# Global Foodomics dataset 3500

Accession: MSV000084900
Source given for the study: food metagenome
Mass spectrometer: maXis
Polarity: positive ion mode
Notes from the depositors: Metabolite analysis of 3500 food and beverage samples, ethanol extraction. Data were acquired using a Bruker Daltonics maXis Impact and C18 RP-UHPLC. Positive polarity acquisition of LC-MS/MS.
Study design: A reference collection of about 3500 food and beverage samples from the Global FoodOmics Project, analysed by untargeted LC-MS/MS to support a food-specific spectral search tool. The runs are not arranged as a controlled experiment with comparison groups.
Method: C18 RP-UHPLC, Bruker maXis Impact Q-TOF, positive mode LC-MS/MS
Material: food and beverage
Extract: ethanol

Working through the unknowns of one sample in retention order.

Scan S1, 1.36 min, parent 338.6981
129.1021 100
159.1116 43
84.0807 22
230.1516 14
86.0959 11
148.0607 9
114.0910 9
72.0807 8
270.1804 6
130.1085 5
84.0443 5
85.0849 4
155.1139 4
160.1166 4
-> Fragments with one fitting formula: 86.0959 C5H12N+, 84.0807 C5H10N+, 72.0807 C4H10N+. Often a marker: 84.0807 (lysine or pipecolate immonium); isomers are possible.

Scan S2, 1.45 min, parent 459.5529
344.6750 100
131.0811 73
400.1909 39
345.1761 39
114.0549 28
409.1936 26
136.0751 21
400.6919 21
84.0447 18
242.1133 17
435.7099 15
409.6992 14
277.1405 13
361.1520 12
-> Fragments with one fitting formula: 131.0811 C5H11N2O2+, 114.0549 C5H8NO2+, 84.0447 C4H6NO+. Often a marker: 84.0447 (glutamate or glutamine fragment); isomers are possible.

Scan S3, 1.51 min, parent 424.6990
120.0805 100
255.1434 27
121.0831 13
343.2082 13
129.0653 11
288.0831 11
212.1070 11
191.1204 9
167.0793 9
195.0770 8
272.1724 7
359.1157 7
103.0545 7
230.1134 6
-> Fragments with one fitting formula: 129.0653 C5H9N2O2+, 120.0805 C8H10N+, 103.0545 C8H7+. Often a marker: 120.0805 (phenylalanine immonium); isomers are possible.

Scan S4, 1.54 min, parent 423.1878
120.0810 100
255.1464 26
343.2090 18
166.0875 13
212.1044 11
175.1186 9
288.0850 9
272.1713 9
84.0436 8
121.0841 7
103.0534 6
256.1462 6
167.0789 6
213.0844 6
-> Fragments with one fitting formula: 120.0810 C8H10N+, 103.0534 C8H7+, 84.0436 C4H6NO+. Often a marker: 120.0810 (phenylalanine immonium); isomers are possible.

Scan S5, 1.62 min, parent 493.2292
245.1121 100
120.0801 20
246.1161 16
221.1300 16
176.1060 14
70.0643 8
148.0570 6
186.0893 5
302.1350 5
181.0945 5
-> Fragments with one fitting formula: 120.0801 C8H10N+, 70.0643 C4H8N+. Often a marker: 120.0801 (phenylalanine immonium); isomers are possible.

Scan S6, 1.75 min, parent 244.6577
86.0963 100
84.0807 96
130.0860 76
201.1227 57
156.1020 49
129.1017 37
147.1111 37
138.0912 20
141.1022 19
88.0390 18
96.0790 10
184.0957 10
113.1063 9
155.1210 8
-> No confident match or formula.

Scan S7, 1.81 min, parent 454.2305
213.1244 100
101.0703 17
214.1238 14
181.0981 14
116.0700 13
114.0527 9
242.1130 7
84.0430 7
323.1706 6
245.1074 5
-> C20H32N5O7+; most likely C20H31N5O7 as [M+H]+. No structure assigned.

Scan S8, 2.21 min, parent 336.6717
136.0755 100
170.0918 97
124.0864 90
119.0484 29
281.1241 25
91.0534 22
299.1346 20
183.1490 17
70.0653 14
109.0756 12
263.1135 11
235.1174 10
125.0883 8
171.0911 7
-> Fragments with one fitting formula: 124.0864 C6H10N3+, 109.0756 C6H9N2+, 91.0534 C7H7+, 70.0653 C4H8N+. Often a marker: 91.0534 (benzyl or tropylium); isomers are possible.

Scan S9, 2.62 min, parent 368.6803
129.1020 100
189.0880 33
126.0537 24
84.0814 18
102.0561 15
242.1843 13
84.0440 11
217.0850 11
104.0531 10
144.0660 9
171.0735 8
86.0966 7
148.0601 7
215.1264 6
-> Fragments with one fitting formula: 144.0660 C6H10NO3+, 86.0966 C5H12N+, 84.0814 C5H10N+, 84.0440 C4H6NO+. Often a marker: 84.0814 (lysine or pipecolate immonium); isomers are possible.

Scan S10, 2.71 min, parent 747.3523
344.1450 100
415.1823 43
528.2659 26
747.3543 24 C30H51N8O14+ precursor
345.1497 24
429.2335 17
500.2755 14 C27H38N3O6+
416.1832 13
457.2257 12
229.1184 11
615.2953 11
201.1238 11 C9H17N2O3+
220.0916 10 C7H14N3O5+
291.1284 9 C10H19N4O6+
-> Best ion formula, uncertain: C30H51N8O14+.

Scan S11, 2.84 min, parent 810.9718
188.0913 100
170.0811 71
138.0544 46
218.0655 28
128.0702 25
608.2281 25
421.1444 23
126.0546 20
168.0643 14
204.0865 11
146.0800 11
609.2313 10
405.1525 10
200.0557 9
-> Fragments with one fitting formula: 170.0811 C8H12NO3+, 146.0800 C6H12NO3+.

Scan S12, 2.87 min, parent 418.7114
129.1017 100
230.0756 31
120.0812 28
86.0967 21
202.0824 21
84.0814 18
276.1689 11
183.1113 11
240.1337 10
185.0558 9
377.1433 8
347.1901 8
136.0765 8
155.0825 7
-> Fragments with one fitting formula: 120.0812 C8H10N+, 86.0967 C5H12N+, 84.0814 C5H10N+. Often a marker: 120.0812 (phenylalanine immonium), 84.0814 (lysine or pipecolate immonium); isomers are possible.

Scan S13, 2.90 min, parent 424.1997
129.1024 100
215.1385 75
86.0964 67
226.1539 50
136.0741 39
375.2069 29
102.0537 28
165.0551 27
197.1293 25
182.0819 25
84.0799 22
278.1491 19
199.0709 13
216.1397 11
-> Fragments with one fitting formula: 129.1024 C6H13N2O+, 86.0964 C5H12N+, 84.0799 C5H10N+. Often a marker: 86.0964 (leucine or isoleucine immonium), 84.0799 (lysine or pipecolate immonium); isomers are possible.

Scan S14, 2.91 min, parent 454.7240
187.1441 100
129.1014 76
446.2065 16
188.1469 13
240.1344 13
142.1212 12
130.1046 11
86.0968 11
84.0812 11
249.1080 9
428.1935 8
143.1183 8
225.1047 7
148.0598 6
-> Fragments with one fitting formula: 143.1183 C7H15N2O+, 86.0968 C5H12N+, 84.0812 C5H10N+.

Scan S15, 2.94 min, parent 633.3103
344.1448 100
86.0960 21 C5H12N+
227.1758 20 C12H23N2O2+
229.1189 20
415.1823 19
298.2109 18
201.1235 18 C9H17N2O3+
214.1187 15 C9H16N3O3+
199.1797 14 C11H23N2O+
185.1255 13
429.2358 12
186.1234 11 C8H16N3O2+
345.1479 11
263.0853 11 C21H11+
-> Best ion formula, uncertain: C26H45N6O12+.

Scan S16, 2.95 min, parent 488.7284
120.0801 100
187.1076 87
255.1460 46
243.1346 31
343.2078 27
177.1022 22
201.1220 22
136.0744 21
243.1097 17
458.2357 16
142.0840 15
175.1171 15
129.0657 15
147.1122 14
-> Fragments with one fitting formula: 147.1122 C6H15N2O2+, 129.0657 C5H9N2O2+, 120.0801 C8H10N+. Often a marker: 120.0801 (phenylalanine immonium); isomers are possible.

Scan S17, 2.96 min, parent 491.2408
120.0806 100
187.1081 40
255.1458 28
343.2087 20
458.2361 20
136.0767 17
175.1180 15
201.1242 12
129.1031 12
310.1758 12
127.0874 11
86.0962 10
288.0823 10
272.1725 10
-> Fragments with one fitting formula: 120.0806 C8H10N+, 86.0962 C5H12N+. Often a marker: 120.0806 (phenylalanine immonium); isomers are possible.

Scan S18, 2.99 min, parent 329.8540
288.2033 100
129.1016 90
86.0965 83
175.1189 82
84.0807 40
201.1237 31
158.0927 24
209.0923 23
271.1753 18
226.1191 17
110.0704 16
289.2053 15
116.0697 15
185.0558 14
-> Fragments with one fitting formula: 116.0697 C5H10NO2+, 110.0704 C5H8N3+, 86.0965 C5H12N+, 84.0807 C5H10N+. Often a marker: 110.0704 (histidine immonium), 86.0965 (leucine or isoleucine immonium), 84.0807 (lysine or pipecolate immonium); isomers are possible.

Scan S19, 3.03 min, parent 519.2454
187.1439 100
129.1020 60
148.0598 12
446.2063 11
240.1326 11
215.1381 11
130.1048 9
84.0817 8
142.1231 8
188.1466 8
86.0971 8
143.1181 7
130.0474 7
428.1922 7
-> Fragments with one fitting formula: 143.1181 C7H15N2O+, 142.1231 C8H16NO+, 86.0971 C5H12N+.

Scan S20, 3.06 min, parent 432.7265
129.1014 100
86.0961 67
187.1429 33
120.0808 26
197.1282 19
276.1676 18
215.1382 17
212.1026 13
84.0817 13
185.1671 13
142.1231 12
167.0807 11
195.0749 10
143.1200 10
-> Fragments with one fitting formula: 142.1231 C8H16NO+, 120.0808 C8H10N+, 86.0961 C5H12N+. Often a marker: 120.0808 (phenylalanine immonium), 86.0961 (leucine or isoleucine immonium); isomers are possible.

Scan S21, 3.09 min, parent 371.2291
129.1019 100 C6H13N2O+
186.1235 69 C8H16N3O2+
245.1128 44 C10H17N2O5+
285.1933 25
84.0805 21 C5H10N+
267.1802 19 C13H23N4O2+
86.0954 9 C5H12N+
70.0662 9
268.1849 8
256.1638 8 C12H22N3O3+
197.1678 7
169.0960 7 C8H13N2O2+
246.1142 7
72.0809 7 C4H10N+
-> Best ion formula, uncertain: C17H31N4O5+.

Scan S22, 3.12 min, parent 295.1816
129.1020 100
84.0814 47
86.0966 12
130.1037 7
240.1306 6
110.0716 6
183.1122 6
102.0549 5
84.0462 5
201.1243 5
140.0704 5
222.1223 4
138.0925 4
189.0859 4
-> Ranked ion formulas (unconfirmed): C19H23N2O+ (score 0.69, explains 40%). The first would be C19H22N2O as [M+H]+. Under C19H23N2O+: main product ions: 129.1020 C6H13N2O+, 86.0966 C5H12N+, 84.0814 C5H10N+.

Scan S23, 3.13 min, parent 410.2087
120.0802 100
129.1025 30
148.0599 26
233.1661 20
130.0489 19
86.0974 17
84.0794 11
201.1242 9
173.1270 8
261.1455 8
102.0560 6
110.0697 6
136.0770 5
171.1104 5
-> Fragments with one fitting formula: 130.0489 C5H8NO3+, 129.1025 C6H13N2O+, 120.0802 C8H10N+. Often a marker: 120.0802 (phenylalanine immonium); isomers are possible.

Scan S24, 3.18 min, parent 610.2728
245.0763 100 C9H13N2O6+
217.0815 43 C8H13N2O5+
136.0753 40 C8H10NO+
384.2607 38
497.3435 33
358.1624 28
253.1197 18 C15H15N3O+•
285.1916 16 C13H25N4O3+
129.1019 16 C6H13N2O+
249.1600 14 C14H21N2O2+
186.1228 11 C8H16N3O2+
398.2764 11 C19H36N5O4+
86.0952 11
366.2542 10 C23H32N3O+
-> Best ion formula, uncertain: C27H40N5O11+.

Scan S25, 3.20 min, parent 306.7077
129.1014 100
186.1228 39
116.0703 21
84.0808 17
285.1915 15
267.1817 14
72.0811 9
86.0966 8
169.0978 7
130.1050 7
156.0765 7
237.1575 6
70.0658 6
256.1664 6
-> Fragments with one fitting formula: 86.0966 C5H12N+, 84.0808 C5H10N+, 72.0811 C4H10N+, 70.0658 C4H8N+. Often a marker: 84.0808 (lysine or pipecolate immonium); isomers are possible.

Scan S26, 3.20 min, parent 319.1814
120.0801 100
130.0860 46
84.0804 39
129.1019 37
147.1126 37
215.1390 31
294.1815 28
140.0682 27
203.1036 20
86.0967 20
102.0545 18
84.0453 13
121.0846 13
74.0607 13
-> Fragments with one fitting formula: 147.1126 C6H15N2O2+, 120.0801 C8H10N+, 102.0545 C4H8NO2+, 86.0967 C5H12N+, 84.0804 C5H10N+, 74.0607 C3H8NO+. Often a marker: 120.0801 (phenylalanine immonium), 86.0967 (leucine or isoleucine immonium), 84.0804 (lysine or pipecolate immonium); isomers are possible.

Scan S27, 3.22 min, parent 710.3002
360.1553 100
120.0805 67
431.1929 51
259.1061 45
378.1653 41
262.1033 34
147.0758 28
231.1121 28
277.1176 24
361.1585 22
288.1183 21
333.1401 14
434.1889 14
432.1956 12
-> Fragments with one fitting formula: 147.0758 C5H11N2O3+, 120.0805 C8H10N+. Often a marker: 120.0805 (phenylalanine immonium); isomers are possible.

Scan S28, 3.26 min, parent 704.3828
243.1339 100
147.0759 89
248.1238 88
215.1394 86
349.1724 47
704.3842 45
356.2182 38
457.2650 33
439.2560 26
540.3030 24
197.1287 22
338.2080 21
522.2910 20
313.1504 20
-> Fragments with one fitting formula: 147.0759 C5H11N2O3+.

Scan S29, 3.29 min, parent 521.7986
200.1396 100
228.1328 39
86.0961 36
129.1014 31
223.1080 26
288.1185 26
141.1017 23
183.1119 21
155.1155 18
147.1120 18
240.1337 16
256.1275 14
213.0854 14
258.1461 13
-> Fragments with one fitting formula: 147.1120 C6H15N2O2+, 86.0961 C5H12N+. Often a marker: 86.0961 (leucine or isoleucine immonium); isomers are possible.
